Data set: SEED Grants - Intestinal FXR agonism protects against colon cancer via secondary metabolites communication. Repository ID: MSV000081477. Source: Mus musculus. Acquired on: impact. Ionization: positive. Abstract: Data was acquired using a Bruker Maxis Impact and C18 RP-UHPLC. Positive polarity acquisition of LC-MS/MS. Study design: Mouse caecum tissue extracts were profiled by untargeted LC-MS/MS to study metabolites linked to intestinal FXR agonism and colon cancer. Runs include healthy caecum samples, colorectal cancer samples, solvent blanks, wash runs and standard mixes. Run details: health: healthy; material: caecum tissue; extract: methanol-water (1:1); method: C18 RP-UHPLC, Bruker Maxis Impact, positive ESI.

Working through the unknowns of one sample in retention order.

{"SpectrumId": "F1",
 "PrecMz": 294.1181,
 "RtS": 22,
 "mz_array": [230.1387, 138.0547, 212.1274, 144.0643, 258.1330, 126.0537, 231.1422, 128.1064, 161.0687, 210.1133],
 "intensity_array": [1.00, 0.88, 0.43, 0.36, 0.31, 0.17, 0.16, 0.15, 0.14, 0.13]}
The ion is C11H20NO8+.

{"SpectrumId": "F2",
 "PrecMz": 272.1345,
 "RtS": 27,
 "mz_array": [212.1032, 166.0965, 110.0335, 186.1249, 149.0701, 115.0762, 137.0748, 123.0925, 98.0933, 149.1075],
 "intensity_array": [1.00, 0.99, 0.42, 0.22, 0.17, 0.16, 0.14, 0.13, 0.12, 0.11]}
Low-mass fragments fit 166.0965 C8H12N3O+, 110.0335 C4H4N3O+. Formula candidates: C10H18N5O4+, score 0.36.

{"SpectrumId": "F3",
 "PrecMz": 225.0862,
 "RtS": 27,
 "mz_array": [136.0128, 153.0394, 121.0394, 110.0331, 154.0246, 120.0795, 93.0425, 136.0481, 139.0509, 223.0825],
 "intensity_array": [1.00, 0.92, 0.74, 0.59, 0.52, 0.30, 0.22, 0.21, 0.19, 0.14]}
The ion is C10H13N2O4+. This scan alone may not settle the call.

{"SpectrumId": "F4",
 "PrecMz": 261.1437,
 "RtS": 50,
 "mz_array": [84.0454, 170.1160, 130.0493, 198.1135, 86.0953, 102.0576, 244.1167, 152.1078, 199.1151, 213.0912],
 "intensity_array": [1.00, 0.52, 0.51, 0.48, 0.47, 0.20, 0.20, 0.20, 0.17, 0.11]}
The ion is C11H21N2O5+. This scan alone may not settle the call.

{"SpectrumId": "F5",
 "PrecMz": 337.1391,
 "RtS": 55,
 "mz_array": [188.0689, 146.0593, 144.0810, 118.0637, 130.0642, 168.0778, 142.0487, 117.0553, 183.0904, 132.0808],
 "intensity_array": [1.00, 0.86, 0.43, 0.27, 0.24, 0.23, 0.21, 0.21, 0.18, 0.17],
 "assignment": ["C11H10NO2+", "C9H8NO+", "C10H10N+", "C8H8N+", "C9H8N+", "C9H12O3+•", "C6H8NO3+", "C5H9O3+", "C12H11N2+", "C9H10N+"]}
Likely formula C16H20N2O6 ([M+H]+, ion C16H21N2O6+). This scan alone may not settle the call.
Possible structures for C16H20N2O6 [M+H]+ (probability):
0.15 NC(Cc1cn(C2OCC(O)C(O)C2O)c2ccccc12)C(=O)O
0.85 other

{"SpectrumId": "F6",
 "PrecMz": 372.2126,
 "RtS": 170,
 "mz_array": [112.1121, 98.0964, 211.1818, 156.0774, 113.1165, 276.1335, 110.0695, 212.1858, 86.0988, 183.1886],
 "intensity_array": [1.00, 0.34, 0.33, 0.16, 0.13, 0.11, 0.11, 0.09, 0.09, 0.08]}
Low-mass fragments fit 112.1121 C7H14N+, 98.0964 C6H12N+.

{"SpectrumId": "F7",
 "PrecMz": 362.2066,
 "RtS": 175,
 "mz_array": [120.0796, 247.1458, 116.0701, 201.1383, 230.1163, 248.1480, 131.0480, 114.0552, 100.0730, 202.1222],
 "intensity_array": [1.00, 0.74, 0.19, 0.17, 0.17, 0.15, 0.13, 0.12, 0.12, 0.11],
 "assignment": ["C8H10N+", "", "C5H10NO2+", "C13H17N2+", "C14H16NO2+", "", "C9H7O+", "C5H8NO2+", "", "C13H16NO+"]}
[M+H]+ of C19H27N3O4; a weak lead is Val-Phe-Pro, CC(C)C(N)C(=O)NC(Cc1ccccc1)C(=O)N1CCCC1C(=O)O or something close to it.
Possible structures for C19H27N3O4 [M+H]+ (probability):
0.07 Val-Phe-Pro, CC(C)C(N)C(=O)NC(Cc1ccccc1)C(=O)N1CCCC1C(=O)O
0.05 Phe-Val-Pro, CC(C)C(NC(=O)C(N)Cc1ccccc1)C(=O)N1CCCC1C(=O)O
0.88 other

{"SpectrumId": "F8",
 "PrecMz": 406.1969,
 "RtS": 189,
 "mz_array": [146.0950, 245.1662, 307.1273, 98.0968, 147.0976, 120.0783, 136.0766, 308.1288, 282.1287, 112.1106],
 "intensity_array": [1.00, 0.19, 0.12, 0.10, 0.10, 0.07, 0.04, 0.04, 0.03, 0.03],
 "assignment": ["C10H12N+", "", "C15H19N2O5+", "C6H12N+", "", "", "", "", "", ""]}
Best ion formula, uncertain: C20H28N3O6+.

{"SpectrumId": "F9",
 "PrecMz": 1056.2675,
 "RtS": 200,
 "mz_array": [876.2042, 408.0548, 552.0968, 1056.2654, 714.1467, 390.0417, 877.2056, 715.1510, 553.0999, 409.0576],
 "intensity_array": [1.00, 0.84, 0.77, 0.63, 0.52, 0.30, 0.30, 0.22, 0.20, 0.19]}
Precursor loses C6H12O6 to 876.2042.

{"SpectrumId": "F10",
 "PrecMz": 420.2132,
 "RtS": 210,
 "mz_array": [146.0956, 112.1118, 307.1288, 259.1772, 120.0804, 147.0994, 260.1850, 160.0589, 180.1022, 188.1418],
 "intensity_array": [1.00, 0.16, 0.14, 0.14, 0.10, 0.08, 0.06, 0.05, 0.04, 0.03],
 "assignment": ["C10H12N+", "C7H14N+", "C15H19N2O5+", "", "C8H10N+", "", "C13H26NO4+", "C6H10NO4+", "", ""]}
Best ion formula, uncertain: C21H30N3O6+.

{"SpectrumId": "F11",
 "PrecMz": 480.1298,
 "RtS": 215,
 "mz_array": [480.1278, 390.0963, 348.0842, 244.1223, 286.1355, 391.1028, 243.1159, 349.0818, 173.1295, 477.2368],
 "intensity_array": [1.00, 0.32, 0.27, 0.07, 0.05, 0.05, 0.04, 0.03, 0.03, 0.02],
 "assignment": ["precursor", "C22H16NO6+", "C20H14NO5+", "C19H16+•", "C21H18O+•", "C19H19O9+", "C19H15+", "", "", ""]}
Likely formula C25H21NO9 ([M+H]+, ion C25H22NO9+). This scan alone may not settle the call.
Possible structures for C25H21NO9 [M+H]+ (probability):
0.07 O=C1OC2(c3ccc(O)cc3Oc3cc(O)ccc32)c2ccc(NC3OCC(O)C(O)C3O)cc21 (in silico)
0.06 O=C1OC2(c3ccc(O)cc3Oc3cc(O)ccc32)c2cc(NC3OCC(O)C(O)C3O)ccc21 (in silico)
0.87 other

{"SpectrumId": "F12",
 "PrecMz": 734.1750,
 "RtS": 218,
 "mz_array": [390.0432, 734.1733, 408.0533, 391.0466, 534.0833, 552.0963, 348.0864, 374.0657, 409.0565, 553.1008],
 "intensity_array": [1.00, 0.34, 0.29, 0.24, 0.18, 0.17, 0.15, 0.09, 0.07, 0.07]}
Formula candidates: C36H32NO16+, score 0.10.

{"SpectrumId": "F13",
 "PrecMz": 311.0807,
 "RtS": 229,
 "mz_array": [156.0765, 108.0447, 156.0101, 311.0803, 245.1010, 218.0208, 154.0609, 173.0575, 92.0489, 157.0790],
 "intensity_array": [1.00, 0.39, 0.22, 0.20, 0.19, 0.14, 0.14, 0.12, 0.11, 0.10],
 "assignment": ["C6H10N3O2+", "C6H6NO+", "C6H6NO2S+", "precursor", "C12H13N4O2+", "C6H8N3O4S+", "C6H8N3O2+", "C9H7N3O+•", "C6H6N+", ""]}
Likely Sulfadimethoxine, COc1cc(NS(=O)(=O)c2ccc(N)cc2)nc(OC)n1 (C12H14N4O4S, [M+H]+).
Possible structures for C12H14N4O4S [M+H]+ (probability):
0.78 Sulfadimethoxine, COc1cc(NS(=O)(=O)c2ccc(N)cc2)nc(OC)n1
0.09 sulphamoprine, COc1cc(OC)nc(NS(=O)(=O)c2ccc(N)cc2)n1
0.05 Sulfadoxine, COc1ncnc(NS(=O)(=O)c2ccc(N)cc2)c1OC
0.08 other

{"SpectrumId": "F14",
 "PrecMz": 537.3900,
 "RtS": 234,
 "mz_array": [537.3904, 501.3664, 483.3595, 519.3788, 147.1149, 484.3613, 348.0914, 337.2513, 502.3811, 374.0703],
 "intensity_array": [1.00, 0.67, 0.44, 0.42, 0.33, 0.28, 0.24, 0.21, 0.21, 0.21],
 "assignment": ["precursor", "C30H49N2O4+", "C30H47N2O3+", "C30H51N2O5+", "", "C27H50NO6+", "", "", "", ""]}
[M+H]+ of C30H52N2O6; a weak lead is Lys-CA, CC(CCC(=O)NC(CCCCN)C(=O)O)C1CCC2C3C(O)CC4CC(O)CCC4(C)C3CC(O)C12C or something close to it. Class: Steroids and steroid derivatives.
Possible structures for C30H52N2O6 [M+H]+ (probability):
0.16 Lys-CA, CC(CCC(=O)NC(CCCCN)C(=O)O)C1CCC2C3C(O)CC4CC(O)CCC4(C)C3CC(O)C12C
0.06 CC(CCC(=O)C(N)(CCCCN)C(=O)O)C1CCC2C3C(O)CC4CC(O)CCC4(C)C3CC(O)C12C
0.04 CC(CCC(=O)NCCCCC(N)C(=O)O)C1CCC2C3C(O)C(O)C4CC(O)CCC4(C)C3CCC12C (in silico)
0.74 other

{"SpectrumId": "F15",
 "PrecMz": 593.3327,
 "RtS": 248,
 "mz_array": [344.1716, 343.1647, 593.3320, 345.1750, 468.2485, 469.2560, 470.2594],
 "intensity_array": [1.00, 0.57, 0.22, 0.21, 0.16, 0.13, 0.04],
 "assignment": ["C19H24N2O4+•", "C19H23N2O4+", "precursor", "", "C26H34N3O5+", "C28H37O6+", ""]}
Likely formula C33H44N4O6 ([M+H]+, ion C33H45N4O6+).
Possible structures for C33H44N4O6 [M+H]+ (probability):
0.16 CCC1=C(C)C(Cc2[nH]c(C=C3N=C(CC4NC(=O)C(C)C4CC)C(C)=C3CCC(=O)O)c(CCC(=O)O)c2C)NC1=O (in silico)
0.84 other
